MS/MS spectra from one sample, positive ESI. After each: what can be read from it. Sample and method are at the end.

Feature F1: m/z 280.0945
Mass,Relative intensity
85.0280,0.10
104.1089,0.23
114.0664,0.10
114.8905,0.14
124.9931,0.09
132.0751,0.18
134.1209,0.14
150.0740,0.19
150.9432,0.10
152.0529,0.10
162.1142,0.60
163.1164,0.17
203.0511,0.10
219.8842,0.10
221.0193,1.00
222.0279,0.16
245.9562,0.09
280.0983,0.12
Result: Tentative composition C8H20NNaO6P+. A better scan would help confirm this. It comes off at 0.3 min.

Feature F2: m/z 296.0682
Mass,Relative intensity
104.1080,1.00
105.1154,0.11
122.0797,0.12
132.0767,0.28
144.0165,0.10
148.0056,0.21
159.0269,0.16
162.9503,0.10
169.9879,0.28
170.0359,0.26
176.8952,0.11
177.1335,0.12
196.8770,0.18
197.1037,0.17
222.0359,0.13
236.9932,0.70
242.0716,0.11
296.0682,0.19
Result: Neutral losses: C3H9N to 236.9932. By mass alone: 104.1080 C5H14NO+. Often a marker: 104.1080 (choline); isomers are possible. It comes off at 0.3 min.

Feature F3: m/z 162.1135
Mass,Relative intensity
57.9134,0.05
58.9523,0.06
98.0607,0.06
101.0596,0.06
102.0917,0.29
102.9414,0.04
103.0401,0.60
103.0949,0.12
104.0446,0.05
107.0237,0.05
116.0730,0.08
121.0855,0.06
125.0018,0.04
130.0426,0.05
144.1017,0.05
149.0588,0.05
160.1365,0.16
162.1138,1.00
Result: Composition C7H16NO3+; not identified further. A better scan would help confirm this. Confidence 0.93. It comes off at 0.3 min.
Assigned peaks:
- m/z 98.0607 C5H8NO+ loss of C2H8O2
- m/z 101.0596 C5H9O2+ loss of C2H7NO
- m/z 102.0917 C5H12NO+ loss of C2H4O2
- m/z 103.0401 C4H7O3+ loss of C3H9N
- m/z 121.0855 C5H13O3+ loss of C2H3N
- m/z 144.1017 C7H14NO2+ loss of H2O
- m/z 162.1138 C7H16NO3+ (precursor)

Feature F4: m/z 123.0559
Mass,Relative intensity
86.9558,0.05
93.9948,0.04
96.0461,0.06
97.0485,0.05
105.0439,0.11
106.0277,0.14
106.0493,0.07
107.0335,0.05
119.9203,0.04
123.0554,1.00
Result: Composition C6H7N2O+; not identified further. A better scan would help confirm this. It comes off at 0.4 min.

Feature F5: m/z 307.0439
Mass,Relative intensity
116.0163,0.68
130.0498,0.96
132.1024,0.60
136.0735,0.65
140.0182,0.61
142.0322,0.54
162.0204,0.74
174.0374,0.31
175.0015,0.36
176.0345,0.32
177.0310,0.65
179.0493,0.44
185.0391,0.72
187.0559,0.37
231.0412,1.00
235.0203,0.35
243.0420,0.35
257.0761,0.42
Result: Neutral losses: C5H8O4 to 175.0015. By mass alone: 130.0498 C5H8NO3+. It comes off at 0.4 min.

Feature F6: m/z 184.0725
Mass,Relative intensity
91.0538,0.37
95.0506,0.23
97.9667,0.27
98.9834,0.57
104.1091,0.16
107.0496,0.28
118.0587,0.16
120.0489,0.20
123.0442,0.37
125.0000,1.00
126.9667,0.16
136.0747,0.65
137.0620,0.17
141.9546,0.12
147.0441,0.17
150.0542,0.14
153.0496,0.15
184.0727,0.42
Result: Composition C5H15NO4P+; not identified further. A better scan would help confirm this. It comes off at 0.4 min.

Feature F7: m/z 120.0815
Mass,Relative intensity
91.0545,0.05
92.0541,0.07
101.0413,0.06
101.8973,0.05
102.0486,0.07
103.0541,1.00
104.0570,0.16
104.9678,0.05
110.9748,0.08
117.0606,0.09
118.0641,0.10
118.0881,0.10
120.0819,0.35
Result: Tentative composition C8H10N+. A better scan would help confirm this. Confidence 0.89. It comes off at 0.5 min.
Assigned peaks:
- m/z 91.0545 C7H7+ loss of CH3N
- m/z 103.0541 C8H7+ loss of NH3
- m/z 120.0819 C8H10N+ (precursor)

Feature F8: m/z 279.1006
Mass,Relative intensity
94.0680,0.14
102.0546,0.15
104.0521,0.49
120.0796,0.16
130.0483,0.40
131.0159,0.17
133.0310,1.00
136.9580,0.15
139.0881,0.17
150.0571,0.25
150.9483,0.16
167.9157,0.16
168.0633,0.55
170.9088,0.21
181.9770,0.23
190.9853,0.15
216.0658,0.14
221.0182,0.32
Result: Tentatively gamma-Glutamylmethionine, CSCCC(NC(=O)CCC(N)C(=O)O)C(=O)O (C10H18N2O5S, [M+H]+). Some main peaks are unassigned, so the spectrum may be mixed. It comes off at 0.5 min.

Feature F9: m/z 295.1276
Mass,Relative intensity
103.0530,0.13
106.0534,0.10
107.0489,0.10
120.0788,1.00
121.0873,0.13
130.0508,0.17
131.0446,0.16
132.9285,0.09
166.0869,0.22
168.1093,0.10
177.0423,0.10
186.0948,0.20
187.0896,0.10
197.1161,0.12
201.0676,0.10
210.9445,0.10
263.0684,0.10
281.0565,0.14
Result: C14H19N2O5+; most likely C14H18N2O5 as [M+H]+. No structure assigned. Likely class: Carboxylic acids and derivatives. Confidence 0.84. It comes off at 1.5 min.
Candidates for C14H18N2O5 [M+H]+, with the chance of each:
- Glutamylphenylalanine, NC(CCC(=O)NC(Cc1ccccc1)C(=O)O)C(=O)O 0.38
- something else 0.62
Assigned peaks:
- m/z 103.0530 C8H7+
- m/z 107.0489 C7H7O+
- m/z 121.0873 C5H13O3+
- m/z 130.0508 C5H8NO3+
- m/z 131.0446 C4H7N2O3+
- m/z 166.0869 C9H12NO2+
- m/z 197.1161 C11H17O3+ loss of C3H2N2O2
- m/z 201.0676 C11H9N2O2+ loss of C3H10O3

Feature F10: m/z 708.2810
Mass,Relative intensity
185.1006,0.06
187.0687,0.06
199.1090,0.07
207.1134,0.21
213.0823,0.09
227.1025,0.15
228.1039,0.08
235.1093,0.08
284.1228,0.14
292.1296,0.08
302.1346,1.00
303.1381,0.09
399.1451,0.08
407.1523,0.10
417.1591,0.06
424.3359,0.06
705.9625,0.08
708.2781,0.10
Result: No annotation. It comes off at 2.7 min.

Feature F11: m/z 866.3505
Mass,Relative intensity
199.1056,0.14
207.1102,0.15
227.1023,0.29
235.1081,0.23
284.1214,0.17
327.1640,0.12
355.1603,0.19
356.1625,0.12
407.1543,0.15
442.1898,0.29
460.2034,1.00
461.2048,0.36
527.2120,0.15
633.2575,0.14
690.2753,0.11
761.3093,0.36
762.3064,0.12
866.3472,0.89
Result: Tentative composition C36H52N9O16+. Confidence 0.65. It comes off at 2.8 min.
Assigned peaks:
- m/z 235.1081 C12H15N2O3+
- m/z 761.3093 C33H45N8O13+
- m/z 762.3064 C32H44N9O13+
- m/z 866.3472 C36H52N9O16+ (precursor)

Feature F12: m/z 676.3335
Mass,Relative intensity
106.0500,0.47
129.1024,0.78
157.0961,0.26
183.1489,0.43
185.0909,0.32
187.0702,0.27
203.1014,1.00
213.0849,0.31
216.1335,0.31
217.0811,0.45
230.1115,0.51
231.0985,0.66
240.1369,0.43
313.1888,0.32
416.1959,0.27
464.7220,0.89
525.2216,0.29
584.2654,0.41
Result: By mass alone: 106.0500 C3H8NO3+. It comes off at 3.0 min.

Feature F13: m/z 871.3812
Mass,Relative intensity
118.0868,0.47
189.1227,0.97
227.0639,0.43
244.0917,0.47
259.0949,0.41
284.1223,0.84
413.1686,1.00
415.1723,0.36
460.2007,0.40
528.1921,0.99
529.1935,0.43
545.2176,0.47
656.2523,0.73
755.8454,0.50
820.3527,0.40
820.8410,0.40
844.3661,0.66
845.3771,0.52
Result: Neutral losses: HCN to 844.3661. By mass alone: 118.0868 C5H12NO2+. It comes off at 3.1 min.

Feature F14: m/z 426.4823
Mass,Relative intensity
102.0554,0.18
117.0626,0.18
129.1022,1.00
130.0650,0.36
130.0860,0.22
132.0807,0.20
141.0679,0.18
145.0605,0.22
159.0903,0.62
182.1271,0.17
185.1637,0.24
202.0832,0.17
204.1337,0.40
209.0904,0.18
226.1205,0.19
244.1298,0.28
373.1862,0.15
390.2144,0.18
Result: By mass alone: 132.0807 C9H10N+, 130.0650 C9H8N+, 102.0554 C4H8NO2+. Often a marker: 130.0650 (indole methylene); isomers are possible. It comes off at 3.3 min.

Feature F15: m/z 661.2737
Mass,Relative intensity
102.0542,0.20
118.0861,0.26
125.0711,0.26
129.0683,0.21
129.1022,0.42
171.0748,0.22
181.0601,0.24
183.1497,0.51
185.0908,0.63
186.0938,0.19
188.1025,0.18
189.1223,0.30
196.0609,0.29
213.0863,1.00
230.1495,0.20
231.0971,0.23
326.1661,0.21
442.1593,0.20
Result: By mass alone: 118.0861 C5H12NO2+, 102.0542 C4H8NO2+. It comes off at 3.3 min.

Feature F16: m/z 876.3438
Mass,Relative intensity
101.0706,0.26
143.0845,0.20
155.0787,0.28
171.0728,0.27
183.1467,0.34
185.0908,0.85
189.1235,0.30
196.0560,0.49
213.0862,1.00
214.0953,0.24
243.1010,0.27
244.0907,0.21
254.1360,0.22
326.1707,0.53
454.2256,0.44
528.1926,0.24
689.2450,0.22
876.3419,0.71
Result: By mass alone: 101.0706 C4H9N2O+. It comes off at 3.5 min.

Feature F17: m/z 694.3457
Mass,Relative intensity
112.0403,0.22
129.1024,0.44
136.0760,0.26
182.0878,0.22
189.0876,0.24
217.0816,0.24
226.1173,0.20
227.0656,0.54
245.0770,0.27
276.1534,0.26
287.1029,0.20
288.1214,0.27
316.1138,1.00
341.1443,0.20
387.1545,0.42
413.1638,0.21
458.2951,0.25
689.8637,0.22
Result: By mass alone: 112.0403 C5H6NO2+. It comes off at 3.6 min.

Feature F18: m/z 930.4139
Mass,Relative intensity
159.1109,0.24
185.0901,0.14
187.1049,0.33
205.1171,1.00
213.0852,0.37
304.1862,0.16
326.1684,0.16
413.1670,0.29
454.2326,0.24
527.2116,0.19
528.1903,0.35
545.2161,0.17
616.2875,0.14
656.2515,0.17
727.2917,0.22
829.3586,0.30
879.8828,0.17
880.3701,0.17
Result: Unknown. It comes off at 3.6 min.

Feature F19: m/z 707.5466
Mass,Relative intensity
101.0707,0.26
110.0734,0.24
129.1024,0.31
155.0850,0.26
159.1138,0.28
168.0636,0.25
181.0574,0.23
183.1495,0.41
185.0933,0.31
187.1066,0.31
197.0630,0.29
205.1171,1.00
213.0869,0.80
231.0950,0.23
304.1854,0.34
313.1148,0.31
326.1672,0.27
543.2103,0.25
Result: By mass alone: 101.0707 C4H9N2O+. It comes off at 3.6 min.

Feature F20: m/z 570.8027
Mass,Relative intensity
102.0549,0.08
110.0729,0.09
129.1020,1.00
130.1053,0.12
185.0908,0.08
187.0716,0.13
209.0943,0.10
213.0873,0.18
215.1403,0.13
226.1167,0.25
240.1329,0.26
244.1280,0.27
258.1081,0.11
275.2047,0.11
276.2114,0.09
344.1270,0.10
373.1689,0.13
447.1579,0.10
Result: By mass alone: 102.0549 C4H8NO2+. It comes off at 3.6 min.

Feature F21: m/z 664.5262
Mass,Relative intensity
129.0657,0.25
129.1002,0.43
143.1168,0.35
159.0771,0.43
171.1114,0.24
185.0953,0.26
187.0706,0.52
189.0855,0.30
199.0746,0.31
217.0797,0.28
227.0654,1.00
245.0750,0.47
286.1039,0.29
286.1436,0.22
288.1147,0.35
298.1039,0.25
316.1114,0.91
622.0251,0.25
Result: No annotation. It comes off at 3.6 min.

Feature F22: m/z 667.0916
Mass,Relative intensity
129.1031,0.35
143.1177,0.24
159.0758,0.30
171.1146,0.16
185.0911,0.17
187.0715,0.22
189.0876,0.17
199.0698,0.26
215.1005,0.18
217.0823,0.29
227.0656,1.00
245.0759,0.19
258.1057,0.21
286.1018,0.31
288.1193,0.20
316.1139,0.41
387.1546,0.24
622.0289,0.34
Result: Not annotated. It comes off at 3.6 min.

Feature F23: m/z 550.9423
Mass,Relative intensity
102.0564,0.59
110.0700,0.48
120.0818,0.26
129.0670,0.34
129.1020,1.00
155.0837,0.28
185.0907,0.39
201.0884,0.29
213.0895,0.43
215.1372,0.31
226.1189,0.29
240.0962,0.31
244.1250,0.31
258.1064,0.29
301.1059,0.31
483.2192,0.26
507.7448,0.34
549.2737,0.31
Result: By mass alone: 102.0564 C4H8NO2+. It comes off at 3.7 min.

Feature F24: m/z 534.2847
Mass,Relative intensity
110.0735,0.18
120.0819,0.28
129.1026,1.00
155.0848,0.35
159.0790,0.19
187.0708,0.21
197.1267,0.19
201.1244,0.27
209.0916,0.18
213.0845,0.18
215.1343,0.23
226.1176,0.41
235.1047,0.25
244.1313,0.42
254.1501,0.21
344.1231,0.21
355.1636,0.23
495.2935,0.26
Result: Unknown. It comes off at 3.8 min.

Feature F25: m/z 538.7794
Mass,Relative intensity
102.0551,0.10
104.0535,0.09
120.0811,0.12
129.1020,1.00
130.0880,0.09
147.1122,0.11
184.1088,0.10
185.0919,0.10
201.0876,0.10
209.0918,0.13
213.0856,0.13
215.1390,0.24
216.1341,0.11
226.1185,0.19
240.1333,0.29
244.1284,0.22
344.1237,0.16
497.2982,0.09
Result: By mass alone: 120.0811 C8H10N+, 102.0551 C4H8NO2+. It comes off at 3.8 min.

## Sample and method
Sample origin: Mus musculus
MS platform: maXis
Preparation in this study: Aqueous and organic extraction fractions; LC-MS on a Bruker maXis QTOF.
Extract: aqueous
Data set: Mouse dataset
MassIVE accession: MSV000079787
